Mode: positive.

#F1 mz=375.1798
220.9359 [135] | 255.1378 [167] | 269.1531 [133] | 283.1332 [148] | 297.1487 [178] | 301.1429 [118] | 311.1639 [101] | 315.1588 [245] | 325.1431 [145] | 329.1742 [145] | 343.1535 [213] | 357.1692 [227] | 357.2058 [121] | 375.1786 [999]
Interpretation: Neutral losses: H2O to 357.1692, CH4O to 343.1535, CH2O2 to 329.1742, C2H4O2 to 315.1588. It comes off at 8.4 min.

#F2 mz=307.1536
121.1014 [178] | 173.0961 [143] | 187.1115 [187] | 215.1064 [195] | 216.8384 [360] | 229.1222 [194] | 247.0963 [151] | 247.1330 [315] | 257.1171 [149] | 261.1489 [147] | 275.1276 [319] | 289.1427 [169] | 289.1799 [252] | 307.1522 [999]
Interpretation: Neutral losses: H2O to 289.1427, CH4O to 275.1276, CH2O2 to 261.1489, C2H4O2 to 247.1330. Fragments with one fitting formula: 173.0961 C12H13O+, 121.1014 C9H13+. It comes off at 8.3 min.

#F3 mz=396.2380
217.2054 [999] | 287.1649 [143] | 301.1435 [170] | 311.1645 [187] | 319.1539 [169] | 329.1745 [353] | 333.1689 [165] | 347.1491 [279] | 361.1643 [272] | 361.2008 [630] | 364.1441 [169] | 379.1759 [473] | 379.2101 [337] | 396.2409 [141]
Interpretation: Likely formula C21H30O6 ([M+NH4]+, ion C21H34NO6+). It comes off at 8.2 min.

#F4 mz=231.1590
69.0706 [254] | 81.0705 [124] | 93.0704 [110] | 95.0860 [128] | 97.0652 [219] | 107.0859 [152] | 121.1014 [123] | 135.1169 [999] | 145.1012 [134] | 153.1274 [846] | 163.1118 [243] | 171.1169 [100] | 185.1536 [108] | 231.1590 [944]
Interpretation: [M+H]+ of C12H22O4; a weak lead is 11-methoxy-11-oxoundecanoic acid, COC(=O)CCCCCCCCCC(=O)O or something close to it. Confidence 0.51. It comes off at 8.6 min.
Fragment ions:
  69.0706 = C5H9+ (loss of C7H14O4)
  81.0705 = C6H9+ (loss of C6H14O4)
  93.0704 = C7H9+ (loss of C5H14O4)
  95.0860 = C7H11+ (loss of C5H12O4)
  97.0652 = C6H9O+ (loss of C6H14O3)
  107.0859 = C8H11+ (loss of C4H12O4)
  121.1014 = C9H13+ (loss of C3H10O4)
  135.1169 = C10H15+ (loss of C2H8O4)
  145.1012 = C11H13+ (loss of CH10O4)
  153.1274 = C10H17O+ (loss of C2H6O3)
  163.1118 = C11H15O+ (loss of CH8O3)
  185.1536 = C11H21O2+ (loss of CH2O2)
  231.1590 = C12H23O4+ precursor
Chance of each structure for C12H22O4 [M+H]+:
  11-methoxy-11-oxoundecanoic acid, COC(=O)CCCCCCCCCC(=O)O (0.11)
  Dodecanedioic acid, O=C(O)CCCCCCCCCCC(=O)O (0.11)
  something else (0.78)

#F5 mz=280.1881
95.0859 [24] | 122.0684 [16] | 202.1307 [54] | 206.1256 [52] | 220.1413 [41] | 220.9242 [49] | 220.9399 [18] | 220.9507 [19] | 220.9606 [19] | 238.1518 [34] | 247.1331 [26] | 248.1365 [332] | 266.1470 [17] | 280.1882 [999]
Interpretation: The ion is C14H27NNaO3+. Another ion of the same compound would help confirm this. It comes off at 8.6 min.

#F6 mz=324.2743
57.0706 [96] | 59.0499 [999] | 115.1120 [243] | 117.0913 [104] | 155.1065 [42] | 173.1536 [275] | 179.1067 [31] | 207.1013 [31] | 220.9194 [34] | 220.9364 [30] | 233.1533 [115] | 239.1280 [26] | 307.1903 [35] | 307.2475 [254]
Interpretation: Likely formula C16H34O5 ([M+NH4]+, ion C16H38NO5+). Confidence 0.95. It comes off at 8.6 min.
Fragment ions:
  57.0706 = C4H9+
  59.0499 = C3H7O+
  115.1120 = C7H15O+
  117.0913 = C6H13O2+
  155.1065 = C9H15O2+ (loss of C7H23NO3)
  173.1536 = C10H21O2+ (loss of C6H17NO3)
Chance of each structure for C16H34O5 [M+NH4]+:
  CCCCOCC(C)OCC(C)OCC(C)OCC(C)O (0.30)
  3-[3-[3-(3-butoxypropoxy)propoxy]propoxy]propan-1-ol, CCCCOCCCOCCCOCCCOCCCO (0.21)
  2-[2-[2-(2-butoxypropoxy)propoxy]propoxy]propan-1-ol, CCCCOC(C)COC(C)COC(C)COC(C)CO (0.07)
  something else (0.42)

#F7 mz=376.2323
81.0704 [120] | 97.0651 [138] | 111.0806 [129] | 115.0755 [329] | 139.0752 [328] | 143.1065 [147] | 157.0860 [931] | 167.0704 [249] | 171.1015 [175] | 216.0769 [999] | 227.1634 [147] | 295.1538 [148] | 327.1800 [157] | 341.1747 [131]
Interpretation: Likely formula C18H30O7 ([M+NH4]+, ion C18H34NO7+). This scan alone may not settle the call. Confidence 0.90. It comes off at 8.8 min.
Fragment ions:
  81.0704 = C6H9+
  97.0651 = C6H9O+
  111.0806 = C7H11O+
  115.0755 = C6H11O2+
  139.0752 = C8H11O2+
  143.1065 = C8H15O2+
  157.0860 = C8H13O3+
  167.0704 = C9H11O3+
  171.1015 = C9H15O3+
  295.1538 = C16H23O5+ (loss of C2H11NO2)
  327.1800 = C17H27O6+ (loss of CH7NO)

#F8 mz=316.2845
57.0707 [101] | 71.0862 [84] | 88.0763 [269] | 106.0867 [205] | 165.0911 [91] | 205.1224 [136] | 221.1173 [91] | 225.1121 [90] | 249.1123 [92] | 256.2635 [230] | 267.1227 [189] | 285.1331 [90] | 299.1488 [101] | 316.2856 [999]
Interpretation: The ion is C18H38NO3+. It comes off at 8.1 min.

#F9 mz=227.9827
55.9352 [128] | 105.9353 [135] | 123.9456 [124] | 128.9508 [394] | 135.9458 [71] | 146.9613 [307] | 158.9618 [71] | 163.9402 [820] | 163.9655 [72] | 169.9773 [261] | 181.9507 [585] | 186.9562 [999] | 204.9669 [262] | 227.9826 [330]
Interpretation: Reads as inorganic or metal-containing ion. Confidence 0.80. It comes off at 8.9 min.

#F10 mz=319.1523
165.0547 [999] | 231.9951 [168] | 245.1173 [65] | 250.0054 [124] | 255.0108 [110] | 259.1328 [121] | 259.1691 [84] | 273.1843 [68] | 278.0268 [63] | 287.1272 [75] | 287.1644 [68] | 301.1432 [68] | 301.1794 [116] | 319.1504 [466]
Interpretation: Best ion formula, uncertain: C16H24NaO5+. Another ion of the same compound would help confirm this. Confidence 0.70. It comes off at 8.8 min.
Fragment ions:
  165.0547 = C9H9O3+ (loss of C7H15NaO2)
  245.1173 = C15H17O3+ (loss of CH7NaO2)
  259.1328 = C16H19O3+ (loss of H5NaO2)
  319.1504 = C16H24NaO5+ precursor

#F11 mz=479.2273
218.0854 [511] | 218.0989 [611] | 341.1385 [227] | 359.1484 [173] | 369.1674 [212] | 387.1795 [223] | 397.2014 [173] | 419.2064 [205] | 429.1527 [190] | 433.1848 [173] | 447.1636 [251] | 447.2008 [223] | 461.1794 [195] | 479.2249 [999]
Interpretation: Neutral losses: C2H4O2 to 419.2064. It comes off at 8.0 min.

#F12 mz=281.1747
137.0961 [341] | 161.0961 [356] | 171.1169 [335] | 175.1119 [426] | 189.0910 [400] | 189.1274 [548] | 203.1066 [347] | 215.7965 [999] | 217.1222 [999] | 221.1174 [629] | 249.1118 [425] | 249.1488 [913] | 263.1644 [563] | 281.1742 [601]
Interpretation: Likely formula C16H24O4 ([M+H]+, ion C16H25O4+). Confidence 0.75. It comes off at 8.1 min.
Fragment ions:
  137.0961 = C9H13O+ (loss of C7H12O3)
  161.0961 = C11H13O+ (loss of C5H12O3)
  171.1169 = C13H15+ (loss of C3H10O4)
  175.1119 = C12H15O+ (loss of C4H10O3)
  189.1274 = C13H17O+ (loss of C3H8O3)
  203.1066 = C13H15O2+ (loss of C3H10O2)
  217.1222 = C14H17O2+ (loss of C2H8O2)
  221.1174 = C13H17O3+ (loss of C3H8O)
  249.1488 = C15H21O3+ (loss of CH4O)
  263.1644 = C16H23O3+ (loss of H2O)
  281.1742 = C16H25O4+ precursor

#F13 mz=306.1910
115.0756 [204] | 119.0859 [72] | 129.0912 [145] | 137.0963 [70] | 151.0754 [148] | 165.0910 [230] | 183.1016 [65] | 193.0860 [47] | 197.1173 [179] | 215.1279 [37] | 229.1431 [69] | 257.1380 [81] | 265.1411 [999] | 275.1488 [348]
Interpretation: Best ion formula, uncertain: C14H28NO6+. The call may need more than this one scan. Confidence 0.76. It comes off at 8.4 min.
Fragment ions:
  115.0756 = C6H11O2+ (loss of C8H17NO4)
  119.0859 = C9H11+ (loss of C5H17NO6)
  129.0912 = C7H13O2+ (loss of C7H15NO4)
  137.0963 = C9H13O+ (loss of C5H15NO5)
  151.0754 = C9H11O2+ (loss of C5H17NO4)
  165.0910 = C10H13O2+ (loss of C4H15NO4)
  193.0860 = C11H13O3+ (loss of C3H15NO3)
  197.1173 = C11H17O3+ (loss of C3H11NO3)
  229.1431 = C12H21O4+ (loss of C2H7NO2)
  257.1380 = C13H21O5+ (loss of CH7NO)
  275.1488 = C13H23O6+ (loss of CH5N)

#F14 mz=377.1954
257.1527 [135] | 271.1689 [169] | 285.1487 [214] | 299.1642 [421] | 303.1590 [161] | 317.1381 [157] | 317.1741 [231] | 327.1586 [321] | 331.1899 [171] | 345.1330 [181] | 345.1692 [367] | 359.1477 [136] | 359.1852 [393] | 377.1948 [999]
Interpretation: Likely formula C21H28O6 ([M+H]+, ion C21H29O6+). Confidence 0.88. It comes off at 8.3 min.
Fragment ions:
  271.1689 = C18H23O2+ (loss of C3H6O4)
  285.1487 = C18H21O3+ (loss of C3H8O3)
  299.1642 = C19H23O3+ (loss of C2H6O3)
  303.1590 = C18H23O4+ (loss of C3H6O2)
  317.1381 = C18H21O5+ (loss of C3H8O)
  359.1852 = C21H27O5+ (loss of H2O)
  377.1948 = C21H29O6+ precursor

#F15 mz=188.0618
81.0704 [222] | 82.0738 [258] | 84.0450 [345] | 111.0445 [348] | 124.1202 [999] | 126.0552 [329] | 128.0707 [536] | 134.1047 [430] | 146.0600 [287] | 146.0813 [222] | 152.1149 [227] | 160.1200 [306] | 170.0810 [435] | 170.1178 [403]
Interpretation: Fragments with one fitting formula: 128.0707 C6H10NO2+, 126.0552 C6H8NO2+, 111.0445 C6H7O2+. It comes off at 8.1 min.

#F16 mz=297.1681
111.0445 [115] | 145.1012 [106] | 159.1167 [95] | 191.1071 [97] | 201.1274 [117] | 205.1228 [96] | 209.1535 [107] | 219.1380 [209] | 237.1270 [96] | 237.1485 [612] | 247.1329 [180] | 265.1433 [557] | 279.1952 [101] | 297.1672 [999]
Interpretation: Neutral losses: CH4O to 265.1433, C2H4O2 to 237.1485. Fragments with one fitting formula: 159.1167 C12H15+, 145.1012 C11H13+, 111.0445 C6H7O2+. It comes off at 8.4 min.

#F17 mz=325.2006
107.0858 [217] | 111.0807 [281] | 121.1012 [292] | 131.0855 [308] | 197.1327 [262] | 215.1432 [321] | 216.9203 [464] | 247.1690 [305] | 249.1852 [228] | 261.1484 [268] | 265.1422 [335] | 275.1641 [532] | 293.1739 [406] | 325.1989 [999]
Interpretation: Likely formula C18H28O5 ([M+H]+, ion C18H29O5+). Confidence 0.84. It comes off at 8.9 min.
Fragment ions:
  107.0858 = C8H11+
  111.0807 = C7H11O+
  121.1012 = C9H13+
  131.0855 = C10H11+ (loss of C8H18O5)
  197.1327 = C15H17+ (loss of C3H12O5)
  215.1432 = C15H19O+ (loss of C3H10O4)
  247.1690 = C16H23O2+ (loss of C2H6O3)
  249.1852 = C16H25O2+ (loss of C2H4O3)
  261.1484 = C16H21O3+ (loss of C2H8O2)
  275.1641 = C17H23O3+ (loss of CH6O2)
  325.1989 = C18H29O5+ precursor

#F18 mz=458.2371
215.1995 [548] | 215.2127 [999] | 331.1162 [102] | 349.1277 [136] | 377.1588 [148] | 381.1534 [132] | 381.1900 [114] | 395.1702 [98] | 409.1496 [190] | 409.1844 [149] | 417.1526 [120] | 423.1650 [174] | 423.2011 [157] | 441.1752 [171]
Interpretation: Neutral losses: H2O + NH3 to 423.2011. It comes off at 8.0 min.

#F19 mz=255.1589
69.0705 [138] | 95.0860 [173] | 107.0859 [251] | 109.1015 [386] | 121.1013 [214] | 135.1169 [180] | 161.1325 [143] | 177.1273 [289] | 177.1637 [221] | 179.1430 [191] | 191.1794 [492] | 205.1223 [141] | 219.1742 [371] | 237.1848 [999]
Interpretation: Likely formula C14H22O4 ([M+H]+, ion C14H23O4+). Confidence 0.72. It comes off at 8.6 min.
Fragment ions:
  69.0705 = C5H9+ (loss of C9H14O4)
  95.0860 = C7H11+ (loss of C7H12O4)
  107.0859 = C8H11+ (loss of C6H12O4)
  109.1015 = C8H13+ (loss of C6H10O4)
  121.1013 = C9H13+ (loss of C5H10O4)
  135.1169 = C10H15+ (loss of C4H8O4)
  161.1325 = C12H17+ (loss of C2H6O4)
  177.1273 = C12H17O+ (loss of C2H6O3)
  177.1637 = C13H21+ (loss of CH2O4)
  179.1430 = C12H19O+ (loss of C2H4O3)
  205.1223 = C13H17O2+ (loss of CH6O2)

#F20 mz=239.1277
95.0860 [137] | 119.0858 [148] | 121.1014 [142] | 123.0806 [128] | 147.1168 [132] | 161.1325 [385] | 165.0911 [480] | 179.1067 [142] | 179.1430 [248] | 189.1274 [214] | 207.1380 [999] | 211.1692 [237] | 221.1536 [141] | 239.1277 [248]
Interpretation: Likely formula C13H18O4 ([M+H]+, ion C13H19O4+). Confidence 0.71. It comes off at 8.6 min.
Fragment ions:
  95.0860 = C7H11+ (loss of C6H8O4)
  119.0858 = C9H11+ (loss of C4H8O4)
  121.1014 = C9H13+ (loss of C4H6O4)
  123.0806 = C8H11O+ (loss of C5H8O3)
  147.1168 = C11H15+ (loss of C2H4O4)
  161.1325 = C12H17+ (loss of CH2O4)
  165.0911 = C10H13O2+ (loss of C3H6O2)
  179.1067 = C11H15O2+ (loss of C2H4O2)
  239.1277 = C13H19O4+ precursor

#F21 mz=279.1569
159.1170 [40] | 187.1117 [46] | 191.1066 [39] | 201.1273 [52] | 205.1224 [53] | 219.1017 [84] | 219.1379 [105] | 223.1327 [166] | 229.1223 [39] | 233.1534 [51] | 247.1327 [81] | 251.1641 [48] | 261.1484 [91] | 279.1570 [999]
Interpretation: Likely formula C14H24O4 ([M+Na]+, ion C14H24NaO4+). Another ion of the same compound would help confirm this. Confidence 0.90. It comes off at 8.5 min.
Fragment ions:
  159.1170 = C12H15+ (loss of C2H9NaO4)
  187.1117 = C13H15O+ (loss of CH9NaO3)
  191.1066 = C12H15O2+ (loss of C2H9NaO2)
  201.1273 = C14H17O+ (loss of H7NaO3)
  205.1224 = C13H17O2+ (loss of CH7NaO2)
  219.1379 = C14H19O2+ (loss of H5NaO2)
  223.1327 = C13H19O3+ (loss of CH5NaO)
  279.1570 = C14H24NaO4+ precursor

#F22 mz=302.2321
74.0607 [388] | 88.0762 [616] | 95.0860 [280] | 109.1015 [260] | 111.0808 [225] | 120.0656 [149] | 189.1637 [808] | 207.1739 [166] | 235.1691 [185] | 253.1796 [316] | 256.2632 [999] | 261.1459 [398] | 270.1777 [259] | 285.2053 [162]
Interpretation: The ion is C16H32NO4+. Confidence 0.98. It comes off at 8.7 min.
Fragment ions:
  95.0860 = C7H11+
  109.1015 = C8H13+ (loss of C8H19NO4)
  111.0808 = C7H11O+ (loss of C9H21NO3)
  189.1637 = C14H21+ (loss of C2H11NO4)
  207.1739 = C14H23O+ (loss of C2H9NO3)
  235.1691 = C15H23O2+ (loss of CH9NO2)
  253.1796 = C15H25O3+ (loss of CH7NO)

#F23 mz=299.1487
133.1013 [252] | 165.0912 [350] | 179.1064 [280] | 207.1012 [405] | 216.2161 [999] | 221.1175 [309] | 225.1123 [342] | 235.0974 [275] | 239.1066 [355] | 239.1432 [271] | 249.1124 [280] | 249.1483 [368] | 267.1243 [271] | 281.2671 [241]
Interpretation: Likely formula C15H22O6 ([M+H]+, ion C15H23O6+). This scan alone may not settle the call. Confidence 0.90. It comes off at 8.1 min.
Fragment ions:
  133.1013 = C10H13+ (loss of C5H10O6)
  165.0912 = C10H13O2+ (loss of C5H10O4)
  179.1064 = C11H15O2+ (loss of C4H8O4)
  207.1012 = C12H15O3+ (loss of C3H8O3)
  221.1175 = C13H17O3+ (loss of C2H6O3)
  225.1123 = C12H17O4+ (loss of C3H6O2)
  235.0974 = C13H15O4+ (loss of C2H8O2)
  249.1124 = C14H17O4+ (loss of CH6O2)
  267.1243 = C14H19O5+ (loss of CH4O)

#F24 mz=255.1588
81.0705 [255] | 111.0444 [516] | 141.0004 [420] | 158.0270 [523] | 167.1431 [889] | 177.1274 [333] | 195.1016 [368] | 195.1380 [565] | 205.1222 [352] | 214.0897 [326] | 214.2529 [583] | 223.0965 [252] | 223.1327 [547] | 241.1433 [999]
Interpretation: Likely formula C14H22O4 ([M+H]+, ion C14H23O4+). Confidence 0.77. It comes off at 8.0 min.
Fragment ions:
  81.0705 = C6H9+ (loss of C8H14O4)
  111.0444 = C6H7O2+ (loss of C8H16O2)
  167.1431 = C11H19O+ (loss of C3H4O3)
  177.1274 = C12H17O+ (loss of C2H6O3)
  195.1016 = C11H15O3+ (loss of C3H8O)
  195.1380 = C12H19O2+ (loss of C2H4O2)
  205.1222 = C13H17O2+ (loss of CH6O2)
  223.1327 = C13H19O3+ (loss of CH4O)
  241.1433 = C13H21O4+ (loss of CH2)

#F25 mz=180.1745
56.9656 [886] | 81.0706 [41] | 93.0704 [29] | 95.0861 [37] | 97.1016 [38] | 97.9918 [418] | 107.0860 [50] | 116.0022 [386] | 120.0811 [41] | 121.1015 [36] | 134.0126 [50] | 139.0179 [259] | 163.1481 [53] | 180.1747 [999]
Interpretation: The ion is C12H22N+. Another ion of the same compound would help confirm this. Much of the strong signal is not assigned to this ion. It comes off at 8.6 min.

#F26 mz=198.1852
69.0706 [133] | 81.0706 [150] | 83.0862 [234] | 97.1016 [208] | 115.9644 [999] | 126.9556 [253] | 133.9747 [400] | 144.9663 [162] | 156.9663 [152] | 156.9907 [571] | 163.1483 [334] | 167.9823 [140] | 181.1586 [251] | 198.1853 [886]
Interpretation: Best ion formula, uncertain: C12H24NO+. It comes off at 8.6 min.

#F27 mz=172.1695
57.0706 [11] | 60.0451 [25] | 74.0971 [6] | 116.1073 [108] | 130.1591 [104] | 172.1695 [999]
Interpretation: [M+H]+ of C10H21NO, probably N,N-Dibutylacetamide, CCCCN(CCCC)C(C)=O. Confidence 0.71. It comes off at 8.0 min.
Fragment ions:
  57.0706 = C4H9+ from *CCCC
  60.0451 = C2H6NO+ (loss of C8H16)
  74.0971 = C4H12N+ (loss of C6H10O)
  116.1073 = C6H14NO+ from *N(CCCC)C(C)=O
  130.1591 = C8H20N+ (loss of C2H2O)
  172.1695 = C10H22NO+ precursor
Chance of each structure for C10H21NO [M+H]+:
  N,N-Dibutylacetamide, CCCCN(CCCC)C(C)=O (0.71)
  something else (0.29)

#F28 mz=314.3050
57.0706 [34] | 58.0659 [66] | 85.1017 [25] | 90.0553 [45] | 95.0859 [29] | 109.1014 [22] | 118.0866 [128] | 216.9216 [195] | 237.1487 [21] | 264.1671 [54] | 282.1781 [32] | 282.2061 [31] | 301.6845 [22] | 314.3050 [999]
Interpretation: Best ion formula, uncertain: C19H40NO2+. It comes off at 8.8 min.

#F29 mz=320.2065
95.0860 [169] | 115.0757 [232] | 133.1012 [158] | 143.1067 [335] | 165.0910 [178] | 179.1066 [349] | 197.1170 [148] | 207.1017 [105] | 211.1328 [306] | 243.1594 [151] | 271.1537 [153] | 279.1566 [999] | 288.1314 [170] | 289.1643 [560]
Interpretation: Likely formula C15H26O6 ([M+NH4]+, ion C15H30NO6+). Confidence 0.75. It comes off at 8.9 min.
Fragment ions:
  95.0860 = C7H11+
  115.0757 = C6H11O2+
  133.1012 = C10H13+ (loss of C5H17NO6)
  143.1067 = C8H15O2+ (loss of C7H15NO4)
  165.0910 = C10H13O2+ (loss of C5H17NO4)
  207.1017 = C12H15O3+ (loss of C3H15NO3)
  211.1328 = C12H19O3+ (loss of C3H11NO3)
  243.1594 = C13H23O4+ (loss of C2H7NO2)
  271.1537 = C14H23O5+ (loss of CH7NO)
  289.1643 = C14H25O6+ (loss of CH5N)

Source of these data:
Study organism: Synechococcus and Environmental
Mass spectrometer: Q-Exactive HF
Preparation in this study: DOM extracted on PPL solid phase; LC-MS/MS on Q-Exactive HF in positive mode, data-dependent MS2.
Sample: method: Q-Exactive HF, positive mode, MS2
Title: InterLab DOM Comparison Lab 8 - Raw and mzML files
Keywords: InterLab DOM Samples
MassIVE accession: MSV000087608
